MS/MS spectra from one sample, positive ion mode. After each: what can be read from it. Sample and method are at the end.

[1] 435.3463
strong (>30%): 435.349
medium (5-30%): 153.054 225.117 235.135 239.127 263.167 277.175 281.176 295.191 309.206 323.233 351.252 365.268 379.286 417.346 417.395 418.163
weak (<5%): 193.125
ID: Main product ions: 379.286 C23H39O4+, 351.252 C21H35O4+, 309.206 C18H29O4+, 153.054 C8H9O3+. Ion formula probably C27H47O4+. RT 4.6 min.

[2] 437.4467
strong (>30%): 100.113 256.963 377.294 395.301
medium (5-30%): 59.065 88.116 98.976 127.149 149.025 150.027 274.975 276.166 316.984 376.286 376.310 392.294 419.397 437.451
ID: Ion formula probably C28H57N2O+. A better scan would help confirm this. RT 4.6 min.

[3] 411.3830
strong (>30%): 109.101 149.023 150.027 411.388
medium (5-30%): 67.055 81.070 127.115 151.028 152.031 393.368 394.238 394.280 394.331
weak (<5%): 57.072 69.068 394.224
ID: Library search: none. No confident formula. Low-mass fragments fit 109.101 C8H13+, 81.070 C6H9+, 67.055 C5H7+. RT 4.7 min.

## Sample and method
Sample origin: Homo sapiens
Sample: time: visit 1; clinical group: metabolic syndrome; material: plasma
Project: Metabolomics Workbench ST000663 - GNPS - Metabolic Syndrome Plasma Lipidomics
